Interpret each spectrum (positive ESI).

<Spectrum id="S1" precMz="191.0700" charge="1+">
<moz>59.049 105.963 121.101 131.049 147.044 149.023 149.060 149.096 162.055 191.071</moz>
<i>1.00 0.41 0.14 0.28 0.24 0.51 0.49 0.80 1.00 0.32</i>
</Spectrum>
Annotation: Ion formula C11H11O3+; adduct and structure open. This scan alone may not settle the call. RT 7.6 min.

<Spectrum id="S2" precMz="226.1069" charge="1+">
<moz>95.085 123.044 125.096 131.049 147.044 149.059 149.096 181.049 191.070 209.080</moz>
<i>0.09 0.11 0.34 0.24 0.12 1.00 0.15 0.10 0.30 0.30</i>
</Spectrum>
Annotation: [M+NH4]+ of C11H12O4; a weak lead is 5-(3,4-Dihydroxybenzyl)-4,5-dihydrofuran-2(3H)-one, O=C1CCC(Cc2ccc(O)c(O)c2)O1 or something close to it. Class: Phenols. (p = 0.58). RT 7.5 min.
Candidates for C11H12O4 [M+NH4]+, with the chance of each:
  5-(3,4-Dihydroxybenzyl)-4,5-dihydrofuran-2(3H)-one, O=C1CCC(Cc2ccc(O)c(O)c2)O1: 0.42
  other: 0.58
Fragment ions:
  95.085: C7H11+ (C4H5NO4 lost)
  123.044: C7H7O2+ (C4H9NO2 lost)
  125.096: C8H13O+ (C3H3NO3 lost)
  131.049: C9H7O+ (C2H9NO3 lost)
  147.044: C9H7O2+ (C2H9NO2 lost)
  149.059: C9H9O2+ (C2H7NO2 lost)
  149.096: C10H13O+ (CH3NO3 lost)
  181.049: C9H9O4+ (C2H7N lost)
  191.070: C11H11O3+ (H2O + NH3 lost)
  209.080: C11H13O4+ (NH3 lost)

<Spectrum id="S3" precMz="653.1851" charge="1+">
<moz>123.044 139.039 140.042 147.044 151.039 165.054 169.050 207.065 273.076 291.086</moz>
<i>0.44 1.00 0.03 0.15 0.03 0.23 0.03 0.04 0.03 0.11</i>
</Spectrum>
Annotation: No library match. Tentative formulas, best first: C33H33O14+ 0.71. Top candidate: [M+H]+ of C33H32O14. If C33H33O14+: main product ions: 291.086 C15H15O6+, 207.065 C11H11O4+, 165.054 C9H9O3+, 147.044 C9H7O2+, 139.039 C7H7O3+, 123.044 C7H7O2+. RT 7.6 min.

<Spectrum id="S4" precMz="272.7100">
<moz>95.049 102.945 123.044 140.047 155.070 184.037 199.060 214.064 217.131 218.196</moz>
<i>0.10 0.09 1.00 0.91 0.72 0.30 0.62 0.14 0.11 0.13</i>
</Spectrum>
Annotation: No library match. No confident formula. RT 7.5 min.

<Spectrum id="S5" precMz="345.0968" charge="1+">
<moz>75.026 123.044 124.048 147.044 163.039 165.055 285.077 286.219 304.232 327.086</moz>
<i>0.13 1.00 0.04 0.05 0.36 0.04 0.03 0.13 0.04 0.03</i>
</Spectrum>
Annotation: Likely formula C18H16O7 ([M+H]+, ion C18H17O7+). (p = 0.86). RT 7.6 min.
Fragment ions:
  123.044: C7H7O2+
  147.044: C9H7O2+ (C9H10O5 lost)
  163.039: C9H7O3+ (C9H10O4 lost)

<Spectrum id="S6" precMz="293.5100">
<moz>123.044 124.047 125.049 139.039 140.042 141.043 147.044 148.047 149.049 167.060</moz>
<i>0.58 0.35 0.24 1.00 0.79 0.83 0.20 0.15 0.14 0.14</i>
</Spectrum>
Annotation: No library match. No confident formula. RT 7.4 min.

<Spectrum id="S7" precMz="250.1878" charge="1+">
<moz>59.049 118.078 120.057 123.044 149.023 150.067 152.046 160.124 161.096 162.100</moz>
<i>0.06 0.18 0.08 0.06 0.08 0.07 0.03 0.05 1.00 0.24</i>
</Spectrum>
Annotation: Likely formula C16H24O2 ([M+H]+, ion C16H25O2+). The selected precursor is its M+1 isotope peak. (p = 0.81). RT 7.5 min.

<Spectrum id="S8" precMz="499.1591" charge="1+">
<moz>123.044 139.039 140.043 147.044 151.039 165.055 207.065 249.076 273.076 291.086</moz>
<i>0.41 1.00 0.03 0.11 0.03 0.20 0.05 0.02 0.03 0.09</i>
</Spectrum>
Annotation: Likely formula C26H26O10 ([M+H]+, ion C26H27O10+). Class: Flavonoids. (p = 0.86). RT 7.6 min.
Candidates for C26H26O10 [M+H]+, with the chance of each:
  Phylloflavan, O=C(CC(O)CCc1ccc(O)c(O)c1)OC1Cc2c(O)cc(O)cc2OC1c1ccc(O)c(O)c1: 0.26
  O=C(OC1Cc2c(O)cc(O)cc2OC1c1ccc(O)c(O)c1)C(O)CCCc1ccc(O)c(O)c1: 0.09
  O=C(CC(O)CCc1ccc(O)c(O)c1)OC1Cc2cc(O)c(O)cc2OC1c1ccc(O)c(O)c1: 0.04
  other: 0.61
Fragment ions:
  123.044: C7H7O2+
  139.039: C7H7O3+
  147.044: C9H7O2+
  165.055: C9H9O3+
  207.065: C11H11O4+
  291.086: C15H15O6+

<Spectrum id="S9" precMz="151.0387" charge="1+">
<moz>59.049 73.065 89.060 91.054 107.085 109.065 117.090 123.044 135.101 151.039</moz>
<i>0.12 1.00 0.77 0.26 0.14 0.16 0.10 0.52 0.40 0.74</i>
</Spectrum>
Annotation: Ion formula C8H7O3+; adduct and structure open. Another ion of the same compound would help confirm this. RT 7.6 min.

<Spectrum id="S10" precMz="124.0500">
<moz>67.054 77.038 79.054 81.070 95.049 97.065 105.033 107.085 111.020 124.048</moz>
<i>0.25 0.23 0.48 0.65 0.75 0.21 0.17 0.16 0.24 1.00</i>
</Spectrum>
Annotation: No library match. No confident formula. By mass alone: 95.049 C6H7O+, 79.054 C6H7+, 77.038 C6H5+, 67.054 C5H7+. RT 7.5 min.

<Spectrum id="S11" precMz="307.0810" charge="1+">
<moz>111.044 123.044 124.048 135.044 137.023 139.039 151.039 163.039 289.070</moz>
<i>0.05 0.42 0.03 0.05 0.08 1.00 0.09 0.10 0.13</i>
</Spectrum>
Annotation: [M+H]+ of C15H14O7, probably Epigallocatechin, Oc1cc(O)c2c(c1)OC(c1cc(O)c(O)c(O)c1)C(O)C2. Class: Flavonoids. (p = 0.81). RT 7.5 min.
Candidates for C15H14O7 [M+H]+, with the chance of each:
  Epigallocatechin, Oc1cc(O)c2c(c1)OC(c1cc(O)c(O)c(O)c1)C(O)C2: 0.81
  other: 0.19
Fragment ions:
  111.044: C6H7O2+ (C9H8O5 lost)
  123.044: C7H7O2+ (C8H8O5 lost)
  135.044: C8H7O2+ (C7H8O5 lost)
  137.023: C7H5O3+ (C8H10O4 lost)
  139.039: C7H7O3+ (C8H8O4 lost)
  151.039: C8H7O3+ (C7H8O4 lost)
  163.039: C9H7O3+ (C6H8O4 lost)
  289.070: C15H13O6+ (H2O lost)

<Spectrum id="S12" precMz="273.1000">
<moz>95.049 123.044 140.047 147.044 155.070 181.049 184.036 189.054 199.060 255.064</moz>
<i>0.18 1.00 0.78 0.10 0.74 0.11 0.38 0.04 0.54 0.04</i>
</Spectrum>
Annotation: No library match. No confident formula. By mass alone: 155.070 C8H11O3+, 123.044 C7H7O2+, 95.049 C6H7O+. RT 7.5 min.

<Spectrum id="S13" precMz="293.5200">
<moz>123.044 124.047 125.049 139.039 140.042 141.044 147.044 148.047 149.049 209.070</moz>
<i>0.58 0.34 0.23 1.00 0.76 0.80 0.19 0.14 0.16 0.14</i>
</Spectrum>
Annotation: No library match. No confident formula. RT 7.5 min.

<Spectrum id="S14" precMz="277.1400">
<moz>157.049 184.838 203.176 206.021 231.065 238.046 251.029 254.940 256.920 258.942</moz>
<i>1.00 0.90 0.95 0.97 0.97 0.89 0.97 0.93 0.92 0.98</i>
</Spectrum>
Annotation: Ion formula probably C14H22NaO4+. Another ion of the same compound would help confirm this. Some main peaks are unassigned, so the spectrum may be mixed. RT 7.5 min.

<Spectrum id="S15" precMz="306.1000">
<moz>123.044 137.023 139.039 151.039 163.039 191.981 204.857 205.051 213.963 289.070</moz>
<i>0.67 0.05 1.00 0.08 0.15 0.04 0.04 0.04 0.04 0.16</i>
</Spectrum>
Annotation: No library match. Tentative formulas, best first: C15H17ClN3O2+ 0.56; C12H20NO6S+ 0.43. Top candidate: [M+H]+ of C15H16ClN3O2. RT 7.6 min.

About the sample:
Listed for the study as a whole: Bacteria, Fungi
Instrument: Q Exactive Plus
Study design: Thirty wood species were naturally inoculated, wetted and held at high humidity to study how wood extractive chemistry relates to microbial growth. Wood shavings and surface swab extracts were profiled by reverse phase LC-MS/MS.
Preparation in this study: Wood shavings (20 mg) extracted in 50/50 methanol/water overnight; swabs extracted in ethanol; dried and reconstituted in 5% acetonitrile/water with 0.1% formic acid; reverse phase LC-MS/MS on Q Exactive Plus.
Extract: 50% methanol soak
Material: wood shavings extract
Method: reverse phase LC-MS/MS, Q Exactive Plus
Data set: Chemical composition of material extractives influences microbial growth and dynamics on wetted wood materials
